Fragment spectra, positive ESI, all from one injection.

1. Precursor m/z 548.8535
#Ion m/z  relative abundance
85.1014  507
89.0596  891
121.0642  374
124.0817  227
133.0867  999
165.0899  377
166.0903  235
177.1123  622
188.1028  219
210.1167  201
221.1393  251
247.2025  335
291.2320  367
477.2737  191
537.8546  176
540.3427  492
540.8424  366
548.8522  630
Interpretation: Small ions: 133.0867 C6H13O3+, 89.0596 C4H9O2+, 85.1014 C6H13+. Commonly read as 133.0867 (polyethylene glycol unit), 89.0596 (polyethylene glycol unit), though other structures fit. Observed at 377 s.

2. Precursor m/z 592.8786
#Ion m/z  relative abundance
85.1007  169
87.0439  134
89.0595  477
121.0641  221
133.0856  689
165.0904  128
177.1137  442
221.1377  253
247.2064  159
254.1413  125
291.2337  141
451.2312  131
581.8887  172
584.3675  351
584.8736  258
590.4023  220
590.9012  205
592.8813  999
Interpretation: Small ions: 89.0595 C4H9O2+, 87.0439 C4H7O2+, 85.1007 C6H13+. Commonly read as 89.0595 (polyethylene glycol unit), though other structures fit. Observed at 377 s.

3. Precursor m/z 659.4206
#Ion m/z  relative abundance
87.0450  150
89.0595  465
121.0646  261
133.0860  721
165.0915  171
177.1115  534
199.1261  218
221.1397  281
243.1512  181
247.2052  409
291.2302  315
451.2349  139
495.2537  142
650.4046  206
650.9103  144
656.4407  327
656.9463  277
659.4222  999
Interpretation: Small ions: 89.0595 C4H9O2+, 87.0450 C4H7O2+. Commonly read as 89.0595 (polyethylene glycol unit), though other structures fit. Observed at 375 s.

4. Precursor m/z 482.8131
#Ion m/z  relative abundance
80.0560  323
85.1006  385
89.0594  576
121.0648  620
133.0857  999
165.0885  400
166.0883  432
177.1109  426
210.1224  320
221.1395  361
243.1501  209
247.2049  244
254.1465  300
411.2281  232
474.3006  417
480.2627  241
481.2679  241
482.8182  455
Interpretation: Small ions: 89.0594 C4H9O2+, 85.1006 C6H13+. Commonly read as 89.0594 (polyethylene glycol unit), though other structures fit. Observed at 379 s.

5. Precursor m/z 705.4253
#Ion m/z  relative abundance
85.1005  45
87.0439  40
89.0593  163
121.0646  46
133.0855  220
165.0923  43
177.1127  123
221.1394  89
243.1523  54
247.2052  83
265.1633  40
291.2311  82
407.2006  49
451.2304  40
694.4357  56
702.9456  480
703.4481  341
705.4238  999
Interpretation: Small ions: 89.0593 C4H9O2+, 87.0439 C4H7O2+, 85.1005 C6H13+. Commonly read as 89.0593 (polyethylene glycol unit), though other structures fit. Observed at 374 s.

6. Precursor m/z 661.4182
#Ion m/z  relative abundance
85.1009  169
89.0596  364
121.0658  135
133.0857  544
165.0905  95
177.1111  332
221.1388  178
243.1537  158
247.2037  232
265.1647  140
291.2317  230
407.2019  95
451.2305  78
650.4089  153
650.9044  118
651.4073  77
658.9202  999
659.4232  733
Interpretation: Small ions: 89.0596 C4H9O2+, 85.1009 C6H13+. Commonly read as 89.0596 (polyethylene glycol unit), though other structures fit. Observed at 374 s.

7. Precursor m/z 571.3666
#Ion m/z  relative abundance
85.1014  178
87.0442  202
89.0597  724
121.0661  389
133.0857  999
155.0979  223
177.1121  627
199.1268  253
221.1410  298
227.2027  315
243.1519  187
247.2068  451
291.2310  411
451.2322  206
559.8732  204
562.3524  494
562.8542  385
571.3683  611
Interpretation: Best ion formula, uncertain: C27H55O12+. A better scan would help confirm this. Observed at 377 s.

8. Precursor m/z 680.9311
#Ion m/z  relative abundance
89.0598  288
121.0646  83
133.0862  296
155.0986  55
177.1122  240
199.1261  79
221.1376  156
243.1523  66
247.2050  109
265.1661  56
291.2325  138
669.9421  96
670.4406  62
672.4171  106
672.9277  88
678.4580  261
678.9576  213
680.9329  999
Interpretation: Small ions: 133.0862 C6H13O3+, 89.0598 C4H9O2+. Commonly read as 133.0862 (polyethylene glycol unit), 89.0598 (polyethylene glycol unit), though other structures fit. Observed at 375 s.

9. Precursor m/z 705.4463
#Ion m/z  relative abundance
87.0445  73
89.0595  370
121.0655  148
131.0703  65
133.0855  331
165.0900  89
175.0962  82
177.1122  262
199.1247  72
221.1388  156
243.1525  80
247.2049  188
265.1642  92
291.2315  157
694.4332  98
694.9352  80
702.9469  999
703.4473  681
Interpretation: Small ions: 121.0655 C8H9O+, 89.0595 C4H9O2+, 87.0445 C4H7O2+. Commonly read as 89.0595 (polyethylene glycol unit), though other structures fit. Observed at 373 s.

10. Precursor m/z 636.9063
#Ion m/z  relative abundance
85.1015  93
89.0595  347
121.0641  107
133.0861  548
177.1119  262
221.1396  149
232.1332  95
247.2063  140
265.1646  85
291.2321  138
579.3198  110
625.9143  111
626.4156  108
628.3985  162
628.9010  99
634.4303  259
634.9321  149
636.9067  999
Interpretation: Small ions: 133.0861 C6H13O3+, 89.0595 C4H9O2+, 85.1015 C6H13+. Commonly read as 133.0861 (polyethylene glycol unit), 89.0595 (polyethylene glycol unit), though other structures fit. Observed at 377 s.

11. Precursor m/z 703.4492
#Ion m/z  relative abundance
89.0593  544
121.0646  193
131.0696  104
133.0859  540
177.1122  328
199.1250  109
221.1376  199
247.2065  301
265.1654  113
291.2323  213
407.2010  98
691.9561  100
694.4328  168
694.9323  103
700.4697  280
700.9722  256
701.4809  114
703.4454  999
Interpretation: Small ions: 89.0593 C4H9O2+. Commonly read as 89.0593 (polyethylene glycol unit), though other structures fit. Observed at 374 s.

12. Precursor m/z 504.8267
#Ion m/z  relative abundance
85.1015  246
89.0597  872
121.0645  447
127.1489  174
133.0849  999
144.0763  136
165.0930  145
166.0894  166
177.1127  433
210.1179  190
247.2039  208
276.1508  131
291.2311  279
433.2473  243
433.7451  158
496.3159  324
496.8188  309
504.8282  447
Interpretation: Small ions: 144.0763 C5H10N3O2+, 127.1489 C9H19+, 89.0597 C4H9O2+, 85.1015 C6H13+. Commonly read as 89.0597 (polyethylene glycol unit), though other structures fit. Observed at 378 s.

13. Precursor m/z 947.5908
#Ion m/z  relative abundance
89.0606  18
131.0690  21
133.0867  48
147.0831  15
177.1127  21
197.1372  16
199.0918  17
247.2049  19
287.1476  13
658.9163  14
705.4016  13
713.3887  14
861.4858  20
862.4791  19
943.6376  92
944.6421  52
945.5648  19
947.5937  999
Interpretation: Small ions: 133.0867 C6H13O3+, 89.0606 C4H9O2+. Commonly read as 133.0867 (polyethylene glycol unit), 89.0606 (polyethylene glycol unit), though other structures fit. Observed at 379 s.

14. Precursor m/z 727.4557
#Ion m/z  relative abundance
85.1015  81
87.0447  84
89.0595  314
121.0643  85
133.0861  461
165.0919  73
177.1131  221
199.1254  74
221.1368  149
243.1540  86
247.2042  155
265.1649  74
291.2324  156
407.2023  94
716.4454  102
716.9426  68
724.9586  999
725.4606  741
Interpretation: Small ions: 165.0919 C10H13O2+, 133.0861 C6H13O3+, 89.0595 C4H9O2+, 87.0447 C4H7O2+, 85.1015 C6H13+. Commonly read as 133.0861 (polyethylene glycol unit), 89.0595 (polyethylene glycol unit), though other structures fit. Observed at 373 s.

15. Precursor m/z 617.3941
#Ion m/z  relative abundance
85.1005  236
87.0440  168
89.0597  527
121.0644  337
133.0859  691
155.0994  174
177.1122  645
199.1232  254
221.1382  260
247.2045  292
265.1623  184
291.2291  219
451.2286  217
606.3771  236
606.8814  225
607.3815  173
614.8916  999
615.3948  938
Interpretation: Small ions: 89.0597 C4H9O2+, 87.0440 C4H7O2+, 85.1005 C6H13+. Commonly read as 89.0597 (polyethylene glycol unit), though other structures fit. Observed at 375 s.

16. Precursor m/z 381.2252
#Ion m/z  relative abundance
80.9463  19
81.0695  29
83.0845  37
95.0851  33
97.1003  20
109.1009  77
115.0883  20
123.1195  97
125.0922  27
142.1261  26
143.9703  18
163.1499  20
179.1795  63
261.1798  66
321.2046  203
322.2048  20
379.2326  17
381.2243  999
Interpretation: Best ion formula, uncertain: C19H34NaO6+. (p = 0.59). Observed at 378 s.
Peaks: 81.0695: C6H9+; 83.0845: C6H11+; 95.0851: C7H11+; 97.1003: C7H13+; 109.1009: C8H13+; 179.1795: C13H23+; 321.2046: C17H30NaO4+ (loss of C2H4O2); 381.2243: C19H34NaO6+ (precursor)

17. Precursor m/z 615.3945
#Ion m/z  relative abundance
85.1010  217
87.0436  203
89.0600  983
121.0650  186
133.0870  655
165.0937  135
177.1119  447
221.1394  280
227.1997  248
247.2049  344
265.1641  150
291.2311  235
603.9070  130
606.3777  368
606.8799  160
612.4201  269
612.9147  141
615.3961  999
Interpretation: Best ion formula, uncertain: C29H59O13+. A better scan would help confirm this. (p = 0.75). Observed at 377 s.
Peaks: 85.1010: C6H13+; 87.0436: C4H7O2+; 89.0600: C4H9O2+; 121.0650: C8H9O+; 177.1119: C8H17O4+; 221.1394: C10H21O5+; 227.1997: C14H27O2+; 247.2049: C17H27O+; 265.1641: C12H25O6+; 291.2311: C19H31O2+; 615.3961: C29H59O13+ (precursor)

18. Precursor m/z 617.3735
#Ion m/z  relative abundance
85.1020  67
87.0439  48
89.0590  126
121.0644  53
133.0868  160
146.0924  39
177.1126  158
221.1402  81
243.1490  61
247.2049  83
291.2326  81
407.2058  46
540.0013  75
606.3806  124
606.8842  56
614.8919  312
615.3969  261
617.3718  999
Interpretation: Small ions: 133.0868 C6H13O3+, 89.0590 C4H9O2+, 87.0439 C4H7O2+, 85.1020 C6H13+. Commonly read as 133.0868 (polyethylene glycol unit), 89.0590 (polyethylene glycol unit), though other structures fit. Observed at 377 s.

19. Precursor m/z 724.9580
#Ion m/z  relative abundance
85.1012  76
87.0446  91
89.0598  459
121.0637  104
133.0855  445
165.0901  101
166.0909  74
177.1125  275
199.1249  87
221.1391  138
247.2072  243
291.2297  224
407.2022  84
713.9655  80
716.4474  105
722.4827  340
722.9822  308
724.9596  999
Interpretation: Small ions: 89.0598 C4H9O2+, 87.0446 C4H7O2+, 85.1012 C6H13+. Commonly read as 89.0598 (polyethylene glycol unit), though other structures fit. Observed at 373 s.

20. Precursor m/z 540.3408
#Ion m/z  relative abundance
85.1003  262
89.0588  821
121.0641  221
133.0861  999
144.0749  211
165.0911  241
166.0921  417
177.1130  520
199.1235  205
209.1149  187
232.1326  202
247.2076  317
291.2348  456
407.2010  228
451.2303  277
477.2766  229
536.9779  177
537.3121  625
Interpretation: Small ions: 133.0861 C6H13O3+, 89.0588 C4H9O2+, 85.1003 C6H13+. Commonly read as 133.0861 (polyethylene glycol unit), 89.0588 (polyethylene glycol unit), though other structures fit. Observed at 378 s.

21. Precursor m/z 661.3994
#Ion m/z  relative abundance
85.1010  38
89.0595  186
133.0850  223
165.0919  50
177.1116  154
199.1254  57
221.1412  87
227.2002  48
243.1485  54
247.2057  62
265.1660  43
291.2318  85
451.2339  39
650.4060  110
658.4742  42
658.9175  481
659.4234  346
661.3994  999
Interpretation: Best ion formula, uncertain: C30H61O15+. Observed at 376 s.

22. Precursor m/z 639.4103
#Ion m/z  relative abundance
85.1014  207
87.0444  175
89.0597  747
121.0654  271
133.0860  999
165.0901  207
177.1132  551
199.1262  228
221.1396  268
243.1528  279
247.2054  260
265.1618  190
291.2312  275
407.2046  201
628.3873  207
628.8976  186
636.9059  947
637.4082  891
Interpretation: Small ions: 121.0654 C8H9O+, 89.0597 C4H9O2+, 87.0444 C4H7O2+, 85.1014 C6H13+. Commonly read as 89.0597 (polyethylene glycol unit), though other structures fit. Observed at 374 s.

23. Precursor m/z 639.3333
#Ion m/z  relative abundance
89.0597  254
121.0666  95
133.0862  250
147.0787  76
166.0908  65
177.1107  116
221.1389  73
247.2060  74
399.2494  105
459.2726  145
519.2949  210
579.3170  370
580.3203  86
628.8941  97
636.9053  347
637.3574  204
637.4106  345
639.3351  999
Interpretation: Best ion formula, uncertain: C31H52NaO12+. A better scan would help confirm this. (p = 0.74). Observed at 379 s.
Peaks: 89.0597: C4H9O2+; 133.0862: C6H13O3+; 147.0787: C8H12NaO+; 221.1389: C10H21O5+; 247.2060: C17H27O+; 399.2494: C23H36NaO4+; 459.2726: C25H40NaO6+; 639.3351: C31H52NaO12+ (precursor)

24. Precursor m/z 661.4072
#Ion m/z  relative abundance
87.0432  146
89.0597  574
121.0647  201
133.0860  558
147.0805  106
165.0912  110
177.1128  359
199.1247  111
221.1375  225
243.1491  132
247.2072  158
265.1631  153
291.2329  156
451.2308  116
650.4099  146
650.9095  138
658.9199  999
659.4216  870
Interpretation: Small ions: 89.0597 C4H9O2+, 87.0432 C4H7O2+. Commonly read as 89.0597 (polyethylene glycol unit), though other structures fit. Observed at 375 s.

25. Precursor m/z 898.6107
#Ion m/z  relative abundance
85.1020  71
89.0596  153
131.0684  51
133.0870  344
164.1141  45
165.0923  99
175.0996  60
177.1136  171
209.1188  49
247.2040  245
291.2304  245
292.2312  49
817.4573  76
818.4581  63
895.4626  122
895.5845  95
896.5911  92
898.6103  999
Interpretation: Best ion formula, uncertain: C45H88NO16+. Observed at 379 s.

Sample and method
Sample origin: Homo sapiens
Mass spectrometer: maXis
Study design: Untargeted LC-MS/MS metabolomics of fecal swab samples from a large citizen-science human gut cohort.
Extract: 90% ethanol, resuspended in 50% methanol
Material: feces
Clinical group: unhealthy (not otherwise specified)
Dataset: AmericanGut3K dataset
